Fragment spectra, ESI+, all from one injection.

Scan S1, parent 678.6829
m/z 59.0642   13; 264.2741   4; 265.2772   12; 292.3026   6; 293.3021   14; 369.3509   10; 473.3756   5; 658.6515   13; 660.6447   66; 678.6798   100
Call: Reads as inorganic or metal-containing ion. A better scan would help confirm this. Eluted at 8.9 min.

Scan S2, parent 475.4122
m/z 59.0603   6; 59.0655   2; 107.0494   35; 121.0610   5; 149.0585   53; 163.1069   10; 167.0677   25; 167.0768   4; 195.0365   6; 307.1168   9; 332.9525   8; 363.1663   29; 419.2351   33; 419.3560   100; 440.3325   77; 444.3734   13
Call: C31H55O3+; most likely C31H54O3 as [M+H]+. No structure assigned. Eluted at 8.3 min.

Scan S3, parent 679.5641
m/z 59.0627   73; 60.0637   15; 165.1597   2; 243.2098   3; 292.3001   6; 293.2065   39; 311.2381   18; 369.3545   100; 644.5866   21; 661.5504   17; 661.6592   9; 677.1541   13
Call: Composition C45H75O4+; not identified further. Another ion of the same compound would help confirm this. Eluted at 8.9 min.

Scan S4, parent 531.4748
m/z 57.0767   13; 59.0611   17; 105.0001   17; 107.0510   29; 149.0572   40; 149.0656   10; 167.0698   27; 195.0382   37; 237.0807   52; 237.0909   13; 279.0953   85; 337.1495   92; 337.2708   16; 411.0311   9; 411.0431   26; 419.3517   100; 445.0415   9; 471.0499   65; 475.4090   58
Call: Tentative composition C35H63O3+. A better scan would help confirm this. Eluted at 8.3 min.

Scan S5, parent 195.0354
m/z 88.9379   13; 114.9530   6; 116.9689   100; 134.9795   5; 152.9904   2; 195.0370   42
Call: Reads as inorganic or metal-containing ion. Eluted at 8.7 min.

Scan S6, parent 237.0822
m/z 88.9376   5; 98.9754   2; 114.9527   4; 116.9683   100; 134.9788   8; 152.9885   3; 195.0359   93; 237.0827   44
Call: Likely calcium adduct ion: CaC8H21O3S+. Eluted at 8.8 min.

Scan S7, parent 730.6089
m/z 147.1148   3; 184.0719   3; 327.2306   4; 367.3334   5; 369.3500   100 C27H45+; 695.5706   15; 695.6074   3; 730.6097   29 precursor
Call: Probably CE 22:6;O, C49H76O3, as [M+NH4]+. Eluted at 9.2 min.

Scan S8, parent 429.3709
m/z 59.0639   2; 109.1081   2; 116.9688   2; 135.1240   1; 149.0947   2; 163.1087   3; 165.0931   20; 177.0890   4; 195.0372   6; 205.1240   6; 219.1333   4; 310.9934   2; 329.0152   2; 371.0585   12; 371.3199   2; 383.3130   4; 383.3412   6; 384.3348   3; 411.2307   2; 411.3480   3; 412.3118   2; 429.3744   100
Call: Tentative composition C29H49O2+. Eluted at 8.8 min.

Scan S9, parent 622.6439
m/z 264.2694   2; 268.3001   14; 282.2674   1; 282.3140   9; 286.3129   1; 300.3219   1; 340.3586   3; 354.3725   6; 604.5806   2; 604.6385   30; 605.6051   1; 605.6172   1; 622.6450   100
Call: Losses from the precursor: H2O to 604.6385. Tentative formulas, best first: C41H84NO2+ (score 0.85, explains 64%). Under C41H84NO2+: fragments: 604.6385 C41H82NO+, 354.3725 C23H48NO+, 340.3586 C22H46NO+, 286.3129 C18H40NO+, 268.3001 C18H38N+, 264.2694 C18H34N+. Eluted at 9.1 min.

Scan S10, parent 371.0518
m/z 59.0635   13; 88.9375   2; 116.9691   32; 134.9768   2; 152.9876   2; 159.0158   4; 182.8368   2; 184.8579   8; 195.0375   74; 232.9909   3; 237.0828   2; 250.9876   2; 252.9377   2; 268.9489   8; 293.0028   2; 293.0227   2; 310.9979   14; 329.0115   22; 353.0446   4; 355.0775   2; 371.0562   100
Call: Reads as metal adduct ion. Eluted at 8.9 min.

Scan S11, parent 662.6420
m/z 264.2686   10 C18H34N+; 266.2854   3; 278.2833   29 C19H36N+; 296.2918   4; 626.6172   9; 644.6306   100 C43H82NO2+ (H2O lost); 662.6386   25 precursor
Call: A weak lead: Cer 43:2;O2, C43H83NO3, [M+H]+. Eluted at 8.7 min.

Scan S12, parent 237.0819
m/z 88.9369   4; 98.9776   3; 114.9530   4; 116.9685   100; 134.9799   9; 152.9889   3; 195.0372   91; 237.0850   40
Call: Likely calcium adduct ion: CaC8H21O3S+. Eluted at 9.1 min.

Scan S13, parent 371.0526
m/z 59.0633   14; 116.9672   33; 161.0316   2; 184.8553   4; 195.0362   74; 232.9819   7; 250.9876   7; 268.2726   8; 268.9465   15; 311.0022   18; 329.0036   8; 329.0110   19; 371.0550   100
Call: Reads as metal adduct ion. Eluted at 8.4 min.

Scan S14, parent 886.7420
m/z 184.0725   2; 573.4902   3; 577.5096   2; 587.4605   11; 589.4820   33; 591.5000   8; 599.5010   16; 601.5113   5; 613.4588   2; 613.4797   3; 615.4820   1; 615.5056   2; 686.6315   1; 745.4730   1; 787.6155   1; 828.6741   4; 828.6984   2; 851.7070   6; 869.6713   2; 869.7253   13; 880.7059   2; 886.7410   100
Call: Losses from the precursor: NH3 to 869.7253, H2O + NH3 to 851.7070. Eluted at 9.2 min.

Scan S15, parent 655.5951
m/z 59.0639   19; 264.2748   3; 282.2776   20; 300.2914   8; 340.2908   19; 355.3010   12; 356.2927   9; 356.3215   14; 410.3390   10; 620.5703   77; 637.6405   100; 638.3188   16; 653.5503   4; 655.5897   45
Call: Composition C39H79N2O5+; not identified further. Another ion of the same compound would help confirm this. Eluted at 8.4 min.

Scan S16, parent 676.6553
m/z 264.2676   15 C18H34N+; 278.2796   3; 290.2825   10; 292.2973   10; 640.6353   11; 658.6468   100 C44H84NO2+ (H2O lost); 676.6556   40 precursor
Call: A weak lead: Cer 44:2;O2, C44H85NO3, [M+H]+. Eluted at 9.0 min.

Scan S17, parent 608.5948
m/z 224.2352   3; 236.2370   35 C16H30N+; 250.2523   9 C17H32N+; 254.2466   5 C16H32NO+; 264.2676   3; 268.2641   2; 560.5751   3; 572.5744   11 C39H74NO+ (2 H2O lost); 590.5841   100 C39H76NO2+ (H2O lost); 608.5939   24 precursor
Call: A weak lead: Cer 39:1;O2, C39H77NO3, [M+H]+. Eluted at 8.4 min.

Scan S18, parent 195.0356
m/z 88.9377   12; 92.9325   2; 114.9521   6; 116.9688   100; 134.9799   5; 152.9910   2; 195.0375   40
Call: Reads as inorganic or metal-containing ion. Eluted at 9.2 min.

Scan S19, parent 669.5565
m/z 161.1317   2; 175.1506   2; 189.1603   2; 195.0358   3; 205.1924   2; 259.2412   2; 273.2519   2; 283.2135   2; 301.2159   6 C20H29O2+; 313.2792   2; 347.1833   3; 367.3275   2; 369.3507   78 C27H45+; 441.2945   5; 634.5633   2; 634.5880   7; 647.4620   14; 669.5569   100 precursor
Call: C47H73O2+; most likely C47H72O2 as [M+H]+. No structure assigned. A better scan would help confirm this. Eluted at 9.0 min.
Structure candidates for C47H72O2 [M+H]+, most likely first: CC(C=CC1=C(C)CCCC1(C)C)=CC=CC(C)=CC(=O)OC1CCC2(C)C(=CCC3C2CCC2(C)C(C(C)CCCC(C)C)CCC32)C1 (18%); CC(C=CC1=C(C)CCCC1(C)C)=CC=CC(C)=CC(=O)OC1CCC2(C)C(=CCC3C4CC(C(C)CCCC(C)C)CC4(C)CCC32)C1 (8%); none of these (74%)

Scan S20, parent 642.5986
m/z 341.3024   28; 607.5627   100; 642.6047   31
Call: Composition C39H80NO5+; not identified further. A better scan would help confirm this. Eluted at 8.9 min.

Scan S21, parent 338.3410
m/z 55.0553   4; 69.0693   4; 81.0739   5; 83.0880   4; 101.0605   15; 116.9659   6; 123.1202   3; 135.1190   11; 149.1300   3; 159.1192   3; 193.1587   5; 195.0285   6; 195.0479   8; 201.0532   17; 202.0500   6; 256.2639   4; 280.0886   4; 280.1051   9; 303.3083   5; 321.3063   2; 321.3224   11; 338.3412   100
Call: Composition C22H44NO+; not identified further. A better scan would help confirm this. Eluted at 8.9 min.

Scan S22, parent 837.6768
m/z 654.6129   10; 778.6056   22 C44H86NNaO6P+ (C3H9N lost); 837.6787   100 precursor
Call: Probably SM 42:1;O2, C47H95N2O6P, as [M+Na]+. Eluted at 8.5 min.

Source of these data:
Source: Homo sapiens
Treatment: before aromatase inhibitor therapy
Method: positive mode
Material: serum
Time: baseline
Clinical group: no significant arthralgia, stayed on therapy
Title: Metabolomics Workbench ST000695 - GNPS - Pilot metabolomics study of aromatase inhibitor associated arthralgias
